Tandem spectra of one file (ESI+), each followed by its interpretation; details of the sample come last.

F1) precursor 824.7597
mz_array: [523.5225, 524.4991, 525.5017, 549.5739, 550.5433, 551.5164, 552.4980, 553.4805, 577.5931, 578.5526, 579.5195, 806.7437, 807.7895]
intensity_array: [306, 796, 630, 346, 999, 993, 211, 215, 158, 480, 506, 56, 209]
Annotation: Best ion formula, uncertain: C51H100NO6+. The selected precursor is its M+2 isotope peak. Observed at 27.5 min.

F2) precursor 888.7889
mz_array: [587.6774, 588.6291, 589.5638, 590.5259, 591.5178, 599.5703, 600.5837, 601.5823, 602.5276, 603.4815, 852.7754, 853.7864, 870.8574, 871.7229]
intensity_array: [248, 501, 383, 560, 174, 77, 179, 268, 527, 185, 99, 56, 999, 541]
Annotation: Best ion formula, uncertain: C56H104NO6+. The selected precursor is its M+2 isotope peak. Observed at 27.3 min.

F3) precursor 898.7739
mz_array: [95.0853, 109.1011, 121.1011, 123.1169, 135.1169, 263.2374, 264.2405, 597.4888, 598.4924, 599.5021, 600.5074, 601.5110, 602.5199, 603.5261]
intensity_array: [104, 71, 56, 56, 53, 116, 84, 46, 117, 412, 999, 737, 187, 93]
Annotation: The ion is C57H102NO6+. The selected precursor is its M+2 isotope peak. Observed at 26.7 min.

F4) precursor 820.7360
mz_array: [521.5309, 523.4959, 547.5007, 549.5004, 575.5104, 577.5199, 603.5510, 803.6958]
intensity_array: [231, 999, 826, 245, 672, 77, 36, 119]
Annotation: The ion is C51H98NO6+. Class: Glycerolipids. A better scan would help confirm this. Confidence 0.98. Observed at 27.1 min.
Annotated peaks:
  521.5309 C35H69O2+
  577.5199 C37H69O4+

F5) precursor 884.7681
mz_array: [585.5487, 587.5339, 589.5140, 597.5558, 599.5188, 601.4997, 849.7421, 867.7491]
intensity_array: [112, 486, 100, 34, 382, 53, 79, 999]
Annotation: Best ion formula, uncertain: C56H102NO6+. Observed at 26.9 min.

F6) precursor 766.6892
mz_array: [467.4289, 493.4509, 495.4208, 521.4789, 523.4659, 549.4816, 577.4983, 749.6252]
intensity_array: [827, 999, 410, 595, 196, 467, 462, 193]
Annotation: The ion is C47H92NO6+. Observed at 26.5 min.

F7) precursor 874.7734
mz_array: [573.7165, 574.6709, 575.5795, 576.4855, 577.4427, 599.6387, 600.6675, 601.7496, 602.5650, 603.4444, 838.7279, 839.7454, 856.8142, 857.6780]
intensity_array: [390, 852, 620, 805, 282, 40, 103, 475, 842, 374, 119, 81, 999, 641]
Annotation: Best ion formula, uncertain: C55H102NO6+. The selected precursor is its M+2 isotope peak. Observed at 27.1 min.

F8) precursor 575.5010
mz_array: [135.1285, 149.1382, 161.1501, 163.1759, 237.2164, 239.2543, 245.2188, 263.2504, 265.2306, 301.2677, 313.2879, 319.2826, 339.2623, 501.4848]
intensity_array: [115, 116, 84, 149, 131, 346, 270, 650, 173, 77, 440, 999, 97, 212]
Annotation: The ion is C37H67O4+. A better scan would help confirm this. Observed at 27.6 min.

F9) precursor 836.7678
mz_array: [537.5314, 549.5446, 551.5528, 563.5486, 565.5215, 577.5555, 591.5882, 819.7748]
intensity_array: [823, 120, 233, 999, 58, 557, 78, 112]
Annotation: The ion is C52H102NO6+. A better scan would help confirm this. Observed at 27.7 min.

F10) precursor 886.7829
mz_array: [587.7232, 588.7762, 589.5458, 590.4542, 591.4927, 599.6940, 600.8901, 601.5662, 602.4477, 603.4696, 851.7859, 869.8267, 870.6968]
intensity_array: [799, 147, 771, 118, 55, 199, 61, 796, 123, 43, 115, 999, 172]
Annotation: Best ion formula, uncertain: C56H104NO6+. Observed at 27.3 min.

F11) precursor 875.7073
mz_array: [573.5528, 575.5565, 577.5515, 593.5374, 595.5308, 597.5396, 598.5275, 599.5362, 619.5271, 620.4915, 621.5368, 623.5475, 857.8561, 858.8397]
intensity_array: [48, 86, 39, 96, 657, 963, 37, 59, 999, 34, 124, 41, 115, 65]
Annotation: C55H96NaO6+; most likely C55H96O6 as [M+Na]+. No structure assigned. A better scan would help confirm this. Confidence 0.91. Observed at 26.8 min.
Annotated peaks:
  575.5565 C42H71+
  595.5308 C37H71O5+
  599.5362 C38H72NaO3+

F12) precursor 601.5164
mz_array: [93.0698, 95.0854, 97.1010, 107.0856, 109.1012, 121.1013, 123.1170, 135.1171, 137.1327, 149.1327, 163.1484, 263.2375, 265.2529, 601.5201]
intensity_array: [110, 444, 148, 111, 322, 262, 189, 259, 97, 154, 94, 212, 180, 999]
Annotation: C39H69O4+; most likely C39H70O5 as [M+H-H2O]+. No structure assigned. Confidence 0.85. Observed at 27.6 min.
Annotated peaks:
  93.0698 C7H9+
  95.0854 C7H11+
  97.1010 C7H13+
  107.0856 C8H11+
  109.1012 C8H13+
  121.1013 C9H13+
  123.1170 C9H15+
  135.1171 C10H15+
  137.1327 C10H17+
  149.1327 C11H17+
  163.1484 C12H19+
  263.2375 C18H31O+
  265.2529 C18H33O+
  601.5201 C39H69O4+ precursor

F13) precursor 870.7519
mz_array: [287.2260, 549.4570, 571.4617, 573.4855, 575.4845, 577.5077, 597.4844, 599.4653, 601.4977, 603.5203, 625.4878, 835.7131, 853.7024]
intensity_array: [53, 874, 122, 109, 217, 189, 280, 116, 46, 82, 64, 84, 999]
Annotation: The ion is C55H100NO6+. Much of the strong signal is not assigned to this ion. Observed at 26.9 min.

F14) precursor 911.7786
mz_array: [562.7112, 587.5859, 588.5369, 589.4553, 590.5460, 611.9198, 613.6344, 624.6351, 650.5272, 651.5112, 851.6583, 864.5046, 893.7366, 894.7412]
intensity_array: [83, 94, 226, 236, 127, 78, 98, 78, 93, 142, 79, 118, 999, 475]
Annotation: The ion is C57H103N2O6+. Another ion of the same compound would help confirm this. Observed at 26.7 min.

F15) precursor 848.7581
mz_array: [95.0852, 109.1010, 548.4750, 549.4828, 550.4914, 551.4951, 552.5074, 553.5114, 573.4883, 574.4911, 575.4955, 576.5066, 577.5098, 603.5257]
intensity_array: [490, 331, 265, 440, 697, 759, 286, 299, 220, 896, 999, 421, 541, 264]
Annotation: Best ion formula, uncertain: C53H100NO6+. The selected precursor is its M+2 isotope peak. Observed at 27.2 min.

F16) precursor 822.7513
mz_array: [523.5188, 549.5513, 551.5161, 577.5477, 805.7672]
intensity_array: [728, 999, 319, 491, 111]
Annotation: Best ion formula, uncertain: C51H100NO6+. A better scan would help confirm this. Observed at 27.6 min.

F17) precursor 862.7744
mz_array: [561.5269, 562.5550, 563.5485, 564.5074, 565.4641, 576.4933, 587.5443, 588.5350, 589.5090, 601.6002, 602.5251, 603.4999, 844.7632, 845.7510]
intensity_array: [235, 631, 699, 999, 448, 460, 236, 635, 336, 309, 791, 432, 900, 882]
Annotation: The ion is C54H102NO6+. The selected precursor is its M+2 isotope peak. Observed at 27.3 min.

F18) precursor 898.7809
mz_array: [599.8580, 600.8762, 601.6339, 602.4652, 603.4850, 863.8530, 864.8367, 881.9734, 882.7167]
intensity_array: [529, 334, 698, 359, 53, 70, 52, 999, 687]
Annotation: The ion is C57H104NO6+. A better scan would help confirm this. Much of the strong signal is not assigned to this ion. Observed at 27.1 min.

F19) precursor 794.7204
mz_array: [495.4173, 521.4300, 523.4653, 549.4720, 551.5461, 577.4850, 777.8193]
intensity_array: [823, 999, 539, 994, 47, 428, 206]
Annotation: The ion is C49H96NO6+. Much of the strong signal is not assigned to this ion. Observed at 27.0 min.

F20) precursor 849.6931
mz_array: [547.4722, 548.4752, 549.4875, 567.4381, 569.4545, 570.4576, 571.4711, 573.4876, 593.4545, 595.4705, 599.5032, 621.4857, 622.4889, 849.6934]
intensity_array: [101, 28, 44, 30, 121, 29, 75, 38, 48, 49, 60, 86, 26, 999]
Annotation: Best ion formula, uncertain: C53H94NaO6+. Observed at 26.7 min.
Annotated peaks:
  547.4722 C35H63O4+
  549.4875 C35H65O4+
  567.4381 C35H60NaO4+
  573.4876 C37H65O4+
  593.4545 C37H62NaO4+
  621.4857 C39H66NaO4+
  849.6934 C53H94NaO6+ precursor

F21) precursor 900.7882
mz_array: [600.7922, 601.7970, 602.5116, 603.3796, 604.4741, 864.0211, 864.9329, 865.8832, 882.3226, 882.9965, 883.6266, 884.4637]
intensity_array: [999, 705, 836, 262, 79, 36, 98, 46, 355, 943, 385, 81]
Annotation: Best ion formula, uncertain: C57H104NO6+. The selected precursor is its M+2 isotope peak. Observed at 27.1 min.

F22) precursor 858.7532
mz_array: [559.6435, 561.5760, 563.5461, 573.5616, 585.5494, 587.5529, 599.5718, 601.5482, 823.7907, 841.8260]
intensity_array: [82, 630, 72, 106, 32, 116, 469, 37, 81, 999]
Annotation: Best ion formula, uncertain: C54H100NO6+. A better scan would help confirm this. Observed at 26.9 min.

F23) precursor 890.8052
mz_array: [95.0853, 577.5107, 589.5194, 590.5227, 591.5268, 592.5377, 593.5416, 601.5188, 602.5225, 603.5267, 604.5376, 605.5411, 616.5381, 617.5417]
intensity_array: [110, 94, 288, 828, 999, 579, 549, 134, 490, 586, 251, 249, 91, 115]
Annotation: Best ion formula, uncertain: C56H106NO6+. The selected precursor is its M+2 isotope peak. Observed at 27.8 min.

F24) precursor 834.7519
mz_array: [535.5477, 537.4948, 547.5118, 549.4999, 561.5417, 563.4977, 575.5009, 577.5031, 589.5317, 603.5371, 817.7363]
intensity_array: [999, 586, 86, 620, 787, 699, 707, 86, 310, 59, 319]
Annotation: The ion is C52H100NO6+. Observed at 27.3 min.

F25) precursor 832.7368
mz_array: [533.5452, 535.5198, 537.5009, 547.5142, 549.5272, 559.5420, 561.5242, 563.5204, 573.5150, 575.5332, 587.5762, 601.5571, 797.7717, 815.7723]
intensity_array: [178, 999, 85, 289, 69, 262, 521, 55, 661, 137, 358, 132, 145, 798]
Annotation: Best ion formula, uncertain: C52H98NO6+. Observed at 26.8 min.

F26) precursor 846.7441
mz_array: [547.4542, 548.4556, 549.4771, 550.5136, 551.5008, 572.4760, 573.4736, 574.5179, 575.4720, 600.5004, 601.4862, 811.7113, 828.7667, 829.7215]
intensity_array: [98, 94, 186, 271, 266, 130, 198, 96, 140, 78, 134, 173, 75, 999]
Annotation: Best ion formula, uncertain: C53H98NO6+. The selected precursor is its M+2 isotope peak. Observed at 26.7 min.

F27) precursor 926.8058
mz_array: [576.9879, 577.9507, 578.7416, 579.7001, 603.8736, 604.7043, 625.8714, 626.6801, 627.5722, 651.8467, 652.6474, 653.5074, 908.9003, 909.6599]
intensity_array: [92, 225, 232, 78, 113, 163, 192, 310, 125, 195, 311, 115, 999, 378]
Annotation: Best ion formula, uncertain: C59H106NO6+. The selected precursor is its M+2 isotope peak. Observed at 27.4 min.

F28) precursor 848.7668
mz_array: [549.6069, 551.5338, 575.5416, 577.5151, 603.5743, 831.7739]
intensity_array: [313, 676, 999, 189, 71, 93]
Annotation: The ion is C53H102NO6+. A better scan would help confirm this. Observed at 27.6 min.

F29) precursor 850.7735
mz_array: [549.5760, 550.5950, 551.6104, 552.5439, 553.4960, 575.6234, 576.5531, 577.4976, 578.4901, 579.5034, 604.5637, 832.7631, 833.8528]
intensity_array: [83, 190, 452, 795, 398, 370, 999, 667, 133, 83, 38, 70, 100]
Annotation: Best ion formula, uncertain: C53H102NO6+. The selected precursor is its M+2 isotope peak. Observed at 27.6 min.

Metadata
Organism or sample type: Homo sapiens
This injection: extract: modified Folch chloroform/methanol; material: plasma; method: LC-MS positive mode, Orbitrap Velos, CSH column
Project: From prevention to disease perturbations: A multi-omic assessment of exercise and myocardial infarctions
